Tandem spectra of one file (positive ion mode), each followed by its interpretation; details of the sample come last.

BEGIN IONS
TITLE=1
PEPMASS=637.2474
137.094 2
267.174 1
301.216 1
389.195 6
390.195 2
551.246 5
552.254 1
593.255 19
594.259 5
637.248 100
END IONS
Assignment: Likely formula C29H42O14 ([M+Na]+, ion C29H42NaO14+). RT = 251 s

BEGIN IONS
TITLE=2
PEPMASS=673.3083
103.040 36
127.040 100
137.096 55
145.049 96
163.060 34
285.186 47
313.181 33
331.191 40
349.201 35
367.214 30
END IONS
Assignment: Likely formula C32H48O15 ([M+H]+, ion C32H49O15+). (p = 0.81). RT = 252 s.
Fragment ions: 349.201 C20H29O5+; 331.191 C20H27O4+; 313.181 C20H25O3+; 285.186 C19H25O2+; 163.060 C6H11O5+; 145.049 C6H9O4+; 137.096 C9H13O+; 127.040 C6H7O3+; 103.040 C4H7O3+

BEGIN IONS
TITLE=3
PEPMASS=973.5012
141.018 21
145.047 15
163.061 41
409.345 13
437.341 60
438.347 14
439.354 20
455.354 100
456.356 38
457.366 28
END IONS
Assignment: Tentatively CC1(C)CCC2(C(=O)OC3OC(CO)C(O)C(O)C3O)CCC3(C)C(=CCC4C5(C)CCC(OC6OC(C(=O)O)C(O)C(O)C6OC6OC(CO)C(O)C(O)C6O)C(C)(CO)C5CCC43C)C2C1 or a related isomer (C48H76O20, [M+H]+). (p = 0.51). RT = 264 s.
Fragment ions: 455.354 C30H47O3+; 437.341 C30H45O2+; 163.061 C6H11O5+; 141.018 C6H5O4+

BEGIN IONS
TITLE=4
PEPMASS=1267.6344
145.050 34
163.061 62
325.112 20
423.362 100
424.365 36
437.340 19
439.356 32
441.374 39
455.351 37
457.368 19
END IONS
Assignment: Tentatively CC1OC(OC2C(OC3C(OC4CCC5(C)C(CCC6(C)C5CC=C5C7CC(C)(C)CC(OC8OC(CO)C(O)C(O)C8OC8OC(CO)C(O)C(O)C8O)C7(C)CCC56C)C4(C)CO)OC(C(=O)O)C(O)C3O)OC(CO)C(O)C2O)C(O)C(O)C1O or a related isomer (C60H98O28, [M+H]+). Likely class: Prenol lipids. (p = 0.51). RT = 266 s.
Fragment ions: 457.368 C30H49O3+; 441.374 C30H49O2+; 439.356 C30H47O2+; 423.362 C30H47O+; 163.061 C6H11O5+; 145.050 C6H9O4+

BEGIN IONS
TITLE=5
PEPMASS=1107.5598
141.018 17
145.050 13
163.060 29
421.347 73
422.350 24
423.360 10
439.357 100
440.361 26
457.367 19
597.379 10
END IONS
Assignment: Tentatively CC1(C)CC2C3=CCC4C5(C)CCC(OC6OC(C(=O)O)C(O)C(O)C6OC6OC(CO)C(O)C(O)C6O)C(C)(CO)C5CCC4(C)C3(C)CCC2(C)C(OC2OCC(O)C(O)C2OC2OC(CO)C(O)C(O)C2O)C1O or a related isomer (C53H86O24, [M+H]+). Likely class: Organooxygen compounds. (p = 0.53). RT = 270 s.
Fragment ions: 457.367 C30H49O3+; 439.357 C30H47O2+; 421.347 C30H45O+; 163.060 C6H11O5+; 145.050 C6H9O4+; 141.018 C6H5O4+
Chance of each structure for C53H86O24 [M+H]+: Soyasaponin A2, CC1(C)CC2C3=CCC4C5(C)CCC(OC6OC(C(=O)O)C(O)C(O)C6OC6OC(CO)C(O)C(O)C6O)C(C)(CO)C5CCC4(C)C3(C)CCC2(C)C(OC2OCC(O)C(OC3OC(CO)C(O)C(O)C3O)C2O)C1O: 0.30; CC1(C)CC2C3=CCC4C5(C)CCC(OC6OC(C(=O)O)C(O)C(O)C6OC6OC(CO)C(O)C(O)C6O)C(C)(CO)C5CCC4(C)C3(C)CCC2(C)C(OC2OCC(O)C(O)C2OC2OC(CO)C(O)C(O)C2O)C1O: 0.15; CC1(C)CC2C3=CCC4C5(C)CCC(OC6OC(C(=O)O)C(O)C(O)C6OC6OC(CO)C(O)C(O)C6OC6OC(CO)C(O)C(O)C6O)C(C)(CO)C5CCC4(C)C3(C)CCC2(C)C(OC2OCC(O)C(O)C2O)C1O: 0.10; something else: 0.45

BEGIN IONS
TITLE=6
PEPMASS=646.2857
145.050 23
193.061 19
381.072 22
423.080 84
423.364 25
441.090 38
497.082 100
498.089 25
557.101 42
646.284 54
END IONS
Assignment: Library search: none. No formula scored well. Small ions: 145.050 C6H9O4+. RT = 272 s

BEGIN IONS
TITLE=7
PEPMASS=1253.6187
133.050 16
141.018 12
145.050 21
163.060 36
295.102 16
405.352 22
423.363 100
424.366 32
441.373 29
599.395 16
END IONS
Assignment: Tentatively CC1(C)CC(OC2OCC(O)C(O)C2OC2OC(CO)C(O)C(O)C2O)C2(C)CCC3(C)C(=CCC4C5(C)CCC(OC6OC(C(=O)O)C(O)C(O)C6OC6OC(CO)C(O)C(O)C6OC6OC(CO)C(O)C(O)C6O)C(C)(CO)C5CCC43C)C2C1 or a related isomer (C59H96O28, [M+H]+). (p = 0.51). RT = 274 s.
Fragment ions: 441.373 C30H49O2+; 423.363 C30H47O+; 405.352 C30H45+; 295.102 C11H19O9+; 163.060 C6H11O5+; 145.050 C6H9O4+; 141.018 C6H5O4+; 133.050 C5H9O4+

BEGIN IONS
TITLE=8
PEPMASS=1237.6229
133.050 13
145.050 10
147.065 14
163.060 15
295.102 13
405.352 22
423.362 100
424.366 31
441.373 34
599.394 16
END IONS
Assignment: Tentatively CC1OC(OC2C(OC3C(OC4CCC5(C)C(CCC6(C)C5CC=C5C7CC(C)(C)CC(OC8OCC(O)C(O)C8OC8OC(CO)C(O)C(O)C8O)C7(C)CCC56C)C4(C)CO)OC(C(=O)O)C(O)C3O)OC(CO)C(O)C2O)C(O)C(O)C1O or a related isomer (C59H96O27, [M+H]+). (p = 0.52). RT = 275 s.
Fragment ions: 441.373 C30H49O2+; 423.362 C30H47O+; 405.352 C30H45+; 295.102 C11H19O9+; 163.060 C6H11O5+; 147.065 C6H11O4+; 145.050 C6H9O4+; 133.050 C5H9O4+
Chance of each structure for C59H96O27 [M+H]+: CC1OC(OC2C(OC3C(C(=O)O)OC(OC4CCC5(C)C(CCC6(C)C5CCC57OCC8(CCC(C)(C)CC85)C(O)CC67C)C4(C)C)C(OC4OC(CO)C(OC5OC(CO)C(O)C5O)C(O)C4O)C3O)OC(CO)C(O)C2O)C(O)C(O)C1O: 0.07; CC1OC(OC2C(OC3C(O)C(C(=O)O)OC(OC4CCC5(C)C(CCC6(C)C5CCC57OCC8(CCC(C)(C)CC85)C(O)CC67C)C4(C)C)C3OC3OC(CO)C(OC4OCC(O)C(O)C4O)C(O)C3O)OC(CO)C(O)C2O)C(O)C(O)C1O: 0.06; CC1OC(OC2C(OC3C(OC4CCC5(C)C(CCC6(C)C5CC=C5C7CC(C)(C)CC(OC8OCC(O)C(O)C8OC8OC(CO)C(O)C(O)C8O)C7(C)CCC56C)C4(C)CO)OC(C(=O)O)C(O)C3O)OC(CO)C(O)C2O)C(O)C(O)C1O: 0.04; something else: 0.83

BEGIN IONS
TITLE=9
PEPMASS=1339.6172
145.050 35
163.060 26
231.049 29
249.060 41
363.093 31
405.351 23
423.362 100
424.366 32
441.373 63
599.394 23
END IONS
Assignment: Ion formula probably C62H99O31+. (p = 0.79). RT = 278 s.
Fragment ions: 441.373 C30H49O2+; 423.362 C30H47O+; 405.351 C30H45+; 363.093 C14H19O11+; 249.060 C9H13O8+; 231.049 C9H11O7+; 163.060 C6H11O5+; 145.050 C6H9O4+

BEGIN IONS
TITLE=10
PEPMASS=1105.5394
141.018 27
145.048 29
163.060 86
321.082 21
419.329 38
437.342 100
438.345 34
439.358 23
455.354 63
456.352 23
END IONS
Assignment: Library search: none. No formula scored well. Small ions: 163.060 C6H11O5+, 141.018 C6H5O4+. Possible markers: 163.060 (hexose oxonium). RT = 279 s

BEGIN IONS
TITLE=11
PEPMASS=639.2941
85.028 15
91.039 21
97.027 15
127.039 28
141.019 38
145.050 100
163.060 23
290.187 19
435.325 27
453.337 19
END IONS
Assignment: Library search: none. No formula scored well. Small ions: 145.050 C6H9O4+, 141.019 C6H5O4+, 127.039 C6H7O3+, 91.039 C3H7O3+, 85.028 C4H5O2+. RT = 282 s

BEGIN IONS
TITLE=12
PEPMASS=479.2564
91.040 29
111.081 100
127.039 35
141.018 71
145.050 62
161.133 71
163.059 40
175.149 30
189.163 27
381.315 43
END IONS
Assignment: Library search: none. Candidate ion formulas, none certain: C26H40O6P+ (score 0.20, explains 64%). Small ions: 161.133 C12H17+, 145.050 C6H9O4+, 127.039 C6H7O3+, 111.081 C7H11O+, 91.040 C3H7O3+. RT = 287 s

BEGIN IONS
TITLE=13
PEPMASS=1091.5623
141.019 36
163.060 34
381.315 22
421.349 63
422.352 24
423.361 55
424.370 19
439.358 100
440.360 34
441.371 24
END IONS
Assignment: Likely formula C53H86O23 ([M+H]+, ion C53H87O23+). A better scan would help confirm this. (p = 0.91). RT = 290 s.
Fragment ions: 439.358 C30H47O2+; 424.370 C30H48O+•; 423.361 C30H47O+; 421.349 C30H45O+; 381.315 C27H41O+; 163.060 C6H11O5+; 141.019 C6H5O4+
Chance of each structure for C53H86O23 [M+H]+: CC1(C)CC(OC2OCC(O)C(O)C2O)C2(C)CCC3(C)C(=CCC4C5(C)CCC(OC6OC(C(=O)O)C(O)C(O)C6OC6OC(CO)C(O)C(O)C6OC6OC(CO)C(O)C(O)C6O)C(C)(CO)C5CCC43C)C2C1 (in silico): 0.08; CC1(C)CC2C3=CCC4C5(C)CCC(OC6OC(C(=O)O)C(O)C(O)C6OC6OC(CO)C(O)C(O)C6OC6OC(CO)C(O)C(O)C6O)C(C)(CO)C5CCC4(C)C3(C)CCC2(C)CC1OC1OCC(O)C(O)C1O: 0.08; something else: 0.84

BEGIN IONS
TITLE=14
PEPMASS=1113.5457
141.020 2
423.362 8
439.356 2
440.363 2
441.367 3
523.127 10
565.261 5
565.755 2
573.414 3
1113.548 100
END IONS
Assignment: The ion is C53H86NaO23+. RT = 296 s

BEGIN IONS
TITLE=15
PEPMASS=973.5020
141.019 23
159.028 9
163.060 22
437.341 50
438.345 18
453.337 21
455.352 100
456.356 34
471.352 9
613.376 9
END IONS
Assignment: Tentatively CC1(C)CCC2(C(=O)OC3OC(CO)C(O)C(O)C3O)CCC3(C)C(=CCC4C5(C)CCC(OC6OC(C(=O)O)C(O)C(O)C6OC6OC(CO)C(O)C(O)C6O)C(C)(CO)C5CCC43C)C2C1 or a related isomer (C48H76O20, [M+H]+). (p = 0.51). RT = 324 s.
Fragment ions: 613.376 C36H53O8+; 455.352 C30H47O3+; 453.337 C30H45O3+; 437.341 C30H45O2+; 163.060 C6H11O5+; 159.028 C6H7O5+; 141.019 C6H5O4+

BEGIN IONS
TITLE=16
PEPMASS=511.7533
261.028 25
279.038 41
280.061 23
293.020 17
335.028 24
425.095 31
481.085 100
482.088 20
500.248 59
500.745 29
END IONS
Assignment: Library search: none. No formula scored well. RT = 348 s

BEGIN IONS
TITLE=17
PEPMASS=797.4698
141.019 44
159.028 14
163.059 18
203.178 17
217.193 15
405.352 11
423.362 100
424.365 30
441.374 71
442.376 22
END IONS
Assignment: Tentatively Soyasaponin III, CC1(C)CC(O)C2(C)CCC3(C)C(=CCC4C5(C)CCC(OC6OC(C(=O)O)C(O)C(O)C6OC6OC(CO)C(O)C(O)C6O)C(C)(CO)C5CCC43C)C2C1 or a related isomer (C42H68O14, [M+H]+). Likely class: Prenol lipids. (p = 0.68). RT = 354 s.
Fragment ions: 441.374 C30H49O2+; 423.362 C30H47O+; 405.352 C30H45+; 141.019 C6H5O4+
Chance of each structure for C42H68O14 [M+H]+: Soyasaponin III, CC1(C)CC(O)C2(C)CCC3(C)C(=CCC4C5(C)CCC(OC6OC(C(=O)O)C(O)C(O)C6OC6OC(CO)C(O)C(O)C6O)C(C)(CO)C5CCC43C)C2C1: 0.68; CC1(C)CC2C3=CCC4C5(C)CCC(OC6OC(C(=O)O)C(O)C(O)C6OC6OC(CO)C(O)C(O)C6O)C(C)(CO)C5CCC4(C)C3(C)CCC2(C)CC1O: 0.07; something else: 0.25

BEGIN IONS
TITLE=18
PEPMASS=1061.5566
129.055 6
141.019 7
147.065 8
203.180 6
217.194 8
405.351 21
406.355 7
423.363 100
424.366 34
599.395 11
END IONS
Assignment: Likely formula C52H84O22 ([M+H]+, ion C52H85O22+). (p = 0.84). RT = 359 s.
Fragment ions: 599.395 C36H55O7+; 423.363 C30H47O+; 405.351 C30H45+; 217.194 C16H25+; 203.180 C15H23+; 147.065 C6H11O4+; 141.019 C6H5O4+; 129.055 C6H9O3+

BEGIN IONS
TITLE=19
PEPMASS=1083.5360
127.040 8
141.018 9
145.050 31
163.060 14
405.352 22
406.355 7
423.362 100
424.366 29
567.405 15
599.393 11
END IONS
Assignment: Likely formula C52H84O22 ([M+Na]+, ion C52H84NaO22+). This ion alone may not settle the call. (p = 0.79). RT = 359 s.
Fragment ions: 405.352 C30H45+; 163.060 C6H11O5+; 145.050 C6H9O4+; 141.018 C6H5O4+; 127.040 C6H7O3+

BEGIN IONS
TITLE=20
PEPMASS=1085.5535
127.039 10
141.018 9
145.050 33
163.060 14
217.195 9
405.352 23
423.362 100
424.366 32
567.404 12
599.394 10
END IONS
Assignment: Likely CC1=C(O)C(=O)CC(OC2CC(C)(C)CC3C4=CCC5C6(C)CCC(OC7OC(C(=O)O)C(O)C(O)C7OC7OC(CO)C(O)C(O)C7OC7OC(CO)C(O)C(O)C7O)C(C)(CO)C6CCC5(C)C4(C)CCC23C)O1 or a close isomer (C54H84O22, [M+H]+). (p = 0.70). RT = 360 s.
Fragment ions: 599.394 C36H55O7+; 423.362 C30H47O+; 405.352 C30H45+; 217.195 C16H25+; 163.060 C6H11O5+; 145.050 C6H9O4+; 141.018 C6H5O4+; 127.039 C6H7O3+
Chance of each structure for C54H84O22 [M+H]+: CC1=C(O)C(=O)CC(OC2CC(C)(C)CC3C4=CCC5C6(C)CCC(OC7OC(C(=O)O)C(O)C(O)C7OC7OC(CO)C(O)C(O)C7OC7OC(CO)C(O)C(O)C7O)C(C)(CO)C6CCC5(C)C4(C)CCC23C)O1: 0.70; CC1=C(O)C(=O)CC(OC23CCC(C)(C)CC2C2=CCC4C5(C)CCC(OC6OC(C(=O)O)C(O)C(O)C6OC6OC(CO)C(O)C(O)C6OC6OC(CO)C(O)C(O)C6O)C(C)(CO)C5CCC4(C)C2(C)CC3C)O1: 0.07; something else: 0.23

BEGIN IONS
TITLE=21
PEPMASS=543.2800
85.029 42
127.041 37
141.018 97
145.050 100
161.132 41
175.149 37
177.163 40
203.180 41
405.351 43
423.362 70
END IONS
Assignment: Ion formula probably C27H43O11+. This spectrum alone may not be enough to confirm it. (p = 0.68). RT = 362 s.
Fragment ions: 203.180 C15H23+; 175.149 C13H19+; 161.132 C12H17+; 145.050 C6H9O4+; 141.018 C6H5O4+; 85.029 C4H5O2+
Chance of each structure for C27H42O11 [M+H]+: Cortolone-3-glucuronide, CC12CC(OC3OC(C(=O)O)C(O)C(O)C3O)CCC1CCC1C2C(=O)CC2(C)C1CCC2(O)C(O)CO: 0.18; CC12CCC(OC3OC(C(=O)O)C(O)C(O)C3O)CC1CCC1C2C(=O)CC2(C)C1CCC2(O)C(O)CO: 0.10; something else: 0.72

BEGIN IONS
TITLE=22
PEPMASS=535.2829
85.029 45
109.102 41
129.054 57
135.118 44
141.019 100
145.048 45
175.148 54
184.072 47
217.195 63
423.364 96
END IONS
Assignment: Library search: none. No formula scored well. Small ions: 141.019 C6H5O4+, 109.102 C8H13+. RT = 366 s

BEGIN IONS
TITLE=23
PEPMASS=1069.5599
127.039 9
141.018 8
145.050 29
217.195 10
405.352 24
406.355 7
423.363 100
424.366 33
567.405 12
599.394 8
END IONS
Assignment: Likely Soyasaponin bg, CC1=C(O)C(=O)CC(OC2CC(C)(C)CC3C4=CCC5C6(C)CCC(OC7OC(C(=O)O)C(O)C(O)C7OC7OC(CO)C(O)C(O)C7OC7OC(C)C(O)C(O)C7O)C(C)(CO)C6CCC5(C)C4(C)CCC23C)O1 or a close isomer (C54H84O21, [M+H]+). (p = 0.72). RT = 367 s.
Fragment ions: 599.394 C36H55O7+; 423.363 C30H47O+; 405.352 C30H45+; 217.195 C16H25+; 145.050 C6H9O4+; 141.018 C6H5O4+; 127.039 C6H7O3+
Chance of each structure for C54H84O21 [M+H]+: Soyasaponin bg, CC1=C(O)C(=O)CC(OC2CC(C)(C)CC3C4=CCC5C6(C)CCC(OC7OC(C(=O)O)C(O)C(O)C7OC7OC(CO)C(O)C(O)C7OC7OC(C)C(O)C(O)C7O)C(C)(CO)C6CCC5(C)C4(C)CCC23C)O1: 0.72; something else: 0.28

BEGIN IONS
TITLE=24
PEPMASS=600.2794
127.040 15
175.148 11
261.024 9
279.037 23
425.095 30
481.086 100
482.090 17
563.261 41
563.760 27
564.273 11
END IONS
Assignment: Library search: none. No formula scored well. RT = 367 s

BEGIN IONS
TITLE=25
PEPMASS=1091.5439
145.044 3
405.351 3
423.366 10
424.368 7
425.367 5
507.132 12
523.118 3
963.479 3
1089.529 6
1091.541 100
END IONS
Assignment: Ion formula probably C54H84NaO21+. A better scan would help confirm this. RT = 369 s

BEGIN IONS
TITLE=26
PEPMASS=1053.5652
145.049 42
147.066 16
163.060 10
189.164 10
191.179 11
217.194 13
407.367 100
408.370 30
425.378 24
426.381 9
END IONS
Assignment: Tentatively CC1OC(OC2C(OC3C(OC4CCC5(C)C(CCC6(C)C5CC=C5C7CC(C)(C)CC(O)C7(C)CCC56C)C4(C)C)OC(C(=O)O)C(O)C3O)OC(CO)C(O)C2OC2OC(CO)C(O)C(O)C2O)C(O)C(O)C1O or a related isomer (C54H88O22, [M+H-2H2O]+). (p = 0.51). RT = 374 s.
Fragment ions: 425.378 C30H49O+; 407.367 C30H47+; 191.179 C14H23+; 189.164 C14H21+; 163.060 C6H11O5+; 147.066 C6H11O4+; 145.049 C6H9O4+
Chance of each structure for C54H88O22 [M+H-2H2O]+: CC1OC(OC2C(OC3C(OC4CCC5(C)C(CCC6(C)C5CC=C5C7CC(C)(C)CC(O)C7(C)CCC56C)C4(C)C)OC(C(=O)O)C(O)C3O)OC(CO)C(O)C2OC2OC(CO)C(O)C(O)C2O)C(O)C(O)C1O: 0.08; CC1OC(OC2C(OC3C(OC4CCC5(C)C(CCC6(C)C5CC=C5C7CC(C)(C)CC(OC8OC(CO)C(O)C(O)C8O)C7(C)CCC56C)C4(C)C)OC(C(=O)O)C(O)C3O)OC(CO)C(O)C2O)C(O)C(O)C1O: 0.05; something else: 0.87

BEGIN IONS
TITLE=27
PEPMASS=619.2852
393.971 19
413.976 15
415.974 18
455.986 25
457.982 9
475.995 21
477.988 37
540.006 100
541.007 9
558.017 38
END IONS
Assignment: Ion formula probably C27H49NaO12P+. A better scan would help confirm this. Some main peaks are unassigned, so the spectrum may be mixed. RT = 397 s

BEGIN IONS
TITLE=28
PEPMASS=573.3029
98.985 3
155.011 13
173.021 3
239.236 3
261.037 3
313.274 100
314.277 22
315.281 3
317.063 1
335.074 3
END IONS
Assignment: Probably LPI 16:0, C25H49O12P, as [M+H]+. (p = 0.90). RT = 405 s.
Fragment ions: 313.274 C19H37O3+; 155.011 C3H8O5P+

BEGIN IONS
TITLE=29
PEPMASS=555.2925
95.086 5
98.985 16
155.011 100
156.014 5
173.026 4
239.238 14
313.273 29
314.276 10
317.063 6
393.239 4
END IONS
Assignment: Probably LPI 16:0, C25H49O12P, as [M+H-H2O]+. (p = 0.74). RT = 405 s.
Fragment ions: 317.063 C9H18O10P+; 239.238 C16H31O+; 155.011 C3H8O5P+; 98.985 H4O4P+; 95.086 C7H11+

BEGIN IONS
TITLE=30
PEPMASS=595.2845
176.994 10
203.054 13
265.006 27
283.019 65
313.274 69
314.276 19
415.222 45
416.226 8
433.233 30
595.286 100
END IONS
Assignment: Probably LPI 16:0, C25H49O12P, as [M+Na]+. (p = 0.83). RT = 407 s.
Fragment ions: 595.286 C25H49NaO12P+ (precursor); 433.233 C19H39NaO7P+ (C6H10O5 lost); 415.222 C19H37NaO6P+ (C6H12O6 lost); 313.274 C19H37O3+; 283.019 C6H13NaO9P+

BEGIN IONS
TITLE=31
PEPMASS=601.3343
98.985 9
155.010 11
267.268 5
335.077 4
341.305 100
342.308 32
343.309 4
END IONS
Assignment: Ion formula probably C27H54O12P+. This spectrum alone may not be enough to confirm it. (p = 0.54). RT = 442 s.
Fragment ions: 341.305 C21H41O3+; 267.268 C18H35O+; 155.010 C3H8O5P+; 98.985 H4O4P+

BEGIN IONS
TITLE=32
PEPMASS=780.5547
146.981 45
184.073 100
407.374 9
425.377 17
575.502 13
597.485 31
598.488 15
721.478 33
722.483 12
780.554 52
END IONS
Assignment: Ion formula probably C42H80NNaO8P+. Likely class: Glycerophospholipids. (p = 0.62). RT = 468 s.
Fragment ions: 780.554 C42H80NNaO8P+ (precursor); 721.478 C39H71NaO8P+ (C3H9N lost); 146.981 C2H5NaO4P+

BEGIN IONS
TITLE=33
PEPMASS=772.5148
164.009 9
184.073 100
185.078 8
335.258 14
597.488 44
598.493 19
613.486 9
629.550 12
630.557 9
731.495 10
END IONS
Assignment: Likely formula C41H74NO10P ([M+H]+, ion C41H75NO10P+). (p = 0.70). RT = 549 s.
Fragment ions: 613.486 C39H65O5+ (C2H10NO5P lost); 335.258 C21H35O3+; 184.073 C5H15NO4P+

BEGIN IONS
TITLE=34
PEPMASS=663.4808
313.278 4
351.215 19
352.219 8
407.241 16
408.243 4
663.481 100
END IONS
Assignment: Tentatively CCCCCC(O)C=CC1C(O)CC(O)C1CCCCCCC(=O)OCC(O)COC(=O)CCCCCCCCCCC(C)C or a related isomer (C37H68O8, [M+Na]+). (p = 0.50). RT = 561 s.
Fragment ions: 663.481 C37H68NaO8+ (precursor); 407.241 C21H36NaO6+; 351.215 C18H32NaO5+

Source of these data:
Source given for the study: food metagenome
Acquired on: maXis
Method: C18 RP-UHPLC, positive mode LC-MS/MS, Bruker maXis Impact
Material: White_beans_dry_cooked_NS_as_to_fat_added_in_cooking
Food description: white bean uncooked
Extract: ethanol
Title: GFOP - Food - Plate22 grain complex
MassIVE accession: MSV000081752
